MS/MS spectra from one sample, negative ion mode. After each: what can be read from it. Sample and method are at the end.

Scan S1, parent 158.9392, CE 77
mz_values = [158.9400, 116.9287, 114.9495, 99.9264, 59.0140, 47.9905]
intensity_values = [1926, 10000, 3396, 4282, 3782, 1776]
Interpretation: Reads as inorganic or metal-containing ion. Estimated probability 0.80. Observed at 9.4 min.

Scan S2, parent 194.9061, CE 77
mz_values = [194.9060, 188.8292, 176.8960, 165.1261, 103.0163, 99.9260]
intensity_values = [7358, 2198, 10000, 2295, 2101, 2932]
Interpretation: Reads as inorganic or metal-containing ion. Estimated probability 0.65. Observed at 9.4 min.

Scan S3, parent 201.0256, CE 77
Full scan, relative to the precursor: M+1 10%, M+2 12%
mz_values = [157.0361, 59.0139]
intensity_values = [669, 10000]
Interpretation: Candidate ion formulas, none certain: C5H13O4S2- 0.33. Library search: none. Observed at 9.4 min.

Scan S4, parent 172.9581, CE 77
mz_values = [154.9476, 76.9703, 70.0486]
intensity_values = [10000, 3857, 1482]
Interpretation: Ion formula probably C2H5O5S2-. Estimated probability 0.86. The spectrum may be mixed. Observed at 9.5 min.
Peak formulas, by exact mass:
  154.9476 C2H3O4S2- (loss of H2O)
  76.9703 CHO2S- (loss of CH4O3S)

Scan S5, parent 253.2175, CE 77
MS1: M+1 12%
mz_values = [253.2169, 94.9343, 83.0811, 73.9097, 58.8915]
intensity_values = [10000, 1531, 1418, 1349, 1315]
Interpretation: The ion is C16H29O2-. This scan alone may not settle the call. Observed at 9.5 min.

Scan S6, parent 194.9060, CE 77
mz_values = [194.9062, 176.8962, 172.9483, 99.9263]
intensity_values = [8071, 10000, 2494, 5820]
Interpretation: Reads as inorganic or metal-containing ion. This scan alone may not settle the call. Estimated probability 0.78. Observed at 9.5 min.

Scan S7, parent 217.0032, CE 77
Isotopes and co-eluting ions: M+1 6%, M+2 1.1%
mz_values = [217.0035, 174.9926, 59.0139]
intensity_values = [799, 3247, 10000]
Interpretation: Mass differences fit C2H2O to 174.9926. Candidate ion formulas, none certain: C4H11O6P2- 0.55; C5H5N4O4S- 0.12. Top candidate: [M-H]- of C4H12O6P2. Under C4H11O6P2-: fragment formulas: 174.9926 C2H9O5P2-, 59.0139 C2H3O2-. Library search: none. Observed at 9.5 min.

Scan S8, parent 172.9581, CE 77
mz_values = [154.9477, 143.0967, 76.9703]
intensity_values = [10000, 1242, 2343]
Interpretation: Ion formula probably C2H5O5S2-. This scan alone may not settle the call. Estimated probability 0.84. The spectrum may be mixed. Observed at 9.5 min.
Peak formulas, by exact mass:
  154.9477 C2H3O4S2- (loss of H2O)
  76.9703 CHO2S- (loss of CH4O3S)

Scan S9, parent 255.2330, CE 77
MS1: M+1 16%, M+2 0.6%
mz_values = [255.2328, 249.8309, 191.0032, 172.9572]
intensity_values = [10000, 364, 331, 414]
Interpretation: The ion is C16H31O2-. This scan alone may not settle the call. Observed at 9.5 min.

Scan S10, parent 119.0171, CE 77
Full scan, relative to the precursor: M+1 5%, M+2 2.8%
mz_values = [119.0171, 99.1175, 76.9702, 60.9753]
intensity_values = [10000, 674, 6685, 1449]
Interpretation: C4H7O2S-; most likely C4H8O2S as [M-H]-. No structure assigned. Estimated probability 0.72. Observed at 9.5 min.
Peak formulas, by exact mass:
  119.0171 C4H7O2S- precursor
  76.9702 CHO2S- (loss of C3H6)
  60.9753 CHOS- (loss of C3H6O)

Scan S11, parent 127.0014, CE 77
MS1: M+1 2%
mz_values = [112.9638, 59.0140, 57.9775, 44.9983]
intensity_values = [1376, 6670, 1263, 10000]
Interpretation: Likely salt cluster ion: C3H4O4Na-. Estimated probability 0.97. Observed at 9.5 min.

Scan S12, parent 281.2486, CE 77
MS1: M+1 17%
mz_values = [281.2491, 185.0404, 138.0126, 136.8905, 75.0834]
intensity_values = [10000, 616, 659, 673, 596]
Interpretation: Ion formula probably C18H33O2-. Observed at 9.5 min.

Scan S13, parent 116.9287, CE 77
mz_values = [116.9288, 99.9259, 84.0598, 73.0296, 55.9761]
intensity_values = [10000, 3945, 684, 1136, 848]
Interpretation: Reads as inorganic or metal-containing ion. Estimated probability 0.65. The spectrum may be mixed. Observed at 9.5 min.

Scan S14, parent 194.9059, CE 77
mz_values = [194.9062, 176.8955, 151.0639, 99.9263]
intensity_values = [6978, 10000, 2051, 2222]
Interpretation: Reads as inorganic or metal-containing ion. This scan alone may not settle the call. Estimated probability 0.78. Observed at 9.6 min.

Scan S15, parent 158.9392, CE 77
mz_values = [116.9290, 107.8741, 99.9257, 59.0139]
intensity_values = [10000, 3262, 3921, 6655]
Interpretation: Reads as inorganic or metal-containing ion. This scan alone may not settle the call. Estimated probability 0.78. Observed at 9.6 min.

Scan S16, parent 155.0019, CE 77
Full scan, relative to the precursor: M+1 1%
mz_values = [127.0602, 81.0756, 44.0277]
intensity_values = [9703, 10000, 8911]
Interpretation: Ion formula probably C3H7O5S-. This scan alone may not settle the call. Observed at 9.6 min.

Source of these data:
MS platform: Thermo Orbitrap Exploris 240
Run type: blank
Sample metadata: material: Bacterial cells
Project: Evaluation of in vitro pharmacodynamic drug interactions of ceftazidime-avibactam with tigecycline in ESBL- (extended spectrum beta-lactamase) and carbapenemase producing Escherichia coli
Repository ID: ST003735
